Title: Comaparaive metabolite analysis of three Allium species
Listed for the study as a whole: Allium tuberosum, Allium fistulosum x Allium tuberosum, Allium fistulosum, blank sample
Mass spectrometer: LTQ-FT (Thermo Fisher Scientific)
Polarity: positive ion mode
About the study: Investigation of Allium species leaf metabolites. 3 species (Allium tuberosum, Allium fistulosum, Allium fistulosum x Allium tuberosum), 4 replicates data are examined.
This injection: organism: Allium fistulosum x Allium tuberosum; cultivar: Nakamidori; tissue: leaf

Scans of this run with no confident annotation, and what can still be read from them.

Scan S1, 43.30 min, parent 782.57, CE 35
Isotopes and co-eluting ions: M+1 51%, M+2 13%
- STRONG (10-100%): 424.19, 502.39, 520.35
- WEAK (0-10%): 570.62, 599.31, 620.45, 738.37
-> Tentative composition C44H81NO8P+. (p = 0.52)

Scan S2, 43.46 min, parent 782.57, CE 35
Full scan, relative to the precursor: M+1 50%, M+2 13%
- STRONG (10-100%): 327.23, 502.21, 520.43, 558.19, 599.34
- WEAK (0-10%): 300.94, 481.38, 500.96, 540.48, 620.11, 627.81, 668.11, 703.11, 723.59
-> Tentative composition C44H81NO8P+.

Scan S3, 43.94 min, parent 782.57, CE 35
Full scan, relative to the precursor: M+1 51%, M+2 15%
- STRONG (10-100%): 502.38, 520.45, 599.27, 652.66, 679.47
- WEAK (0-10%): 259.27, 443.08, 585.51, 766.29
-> Tentative composition C44H81NO8P+. (p = 0.52)

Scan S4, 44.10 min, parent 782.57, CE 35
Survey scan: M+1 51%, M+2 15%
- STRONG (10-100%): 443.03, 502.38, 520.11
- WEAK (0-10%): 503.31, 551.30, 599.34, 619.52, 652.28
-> Tentative composition C44H81NO8P+.

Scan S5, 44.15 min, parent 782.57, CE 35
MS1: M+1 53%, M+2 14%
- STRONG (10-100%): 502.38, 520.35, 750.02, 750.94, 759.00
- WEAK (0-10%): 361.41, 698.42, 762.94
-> Tentative composition C44H81NO8P+.

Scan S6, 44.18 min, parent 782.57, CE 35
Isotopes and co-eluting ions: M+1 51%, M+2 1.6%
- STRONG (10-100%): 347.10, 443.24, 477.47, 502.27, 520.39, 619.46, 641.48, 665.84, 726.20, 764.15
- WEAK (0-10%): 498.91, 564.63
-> Tentatively the lipid PC 36:4 (C44H80NO8P, [M+H]+). (p = 0.61)

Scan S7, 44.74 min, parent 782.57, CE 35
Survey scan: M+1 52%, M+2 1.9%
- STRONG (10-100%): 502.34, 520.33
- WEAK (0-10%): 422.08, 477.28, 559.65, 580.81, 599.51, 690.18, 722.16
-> Tentative composition C44H81NO8P+.

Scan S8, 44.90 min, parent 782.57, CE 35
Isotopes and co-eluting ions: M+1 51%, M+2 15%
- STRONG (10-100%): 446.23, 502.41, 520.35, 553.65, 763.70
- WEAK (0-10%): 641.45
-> Tentative composition C44H81NO8P+.
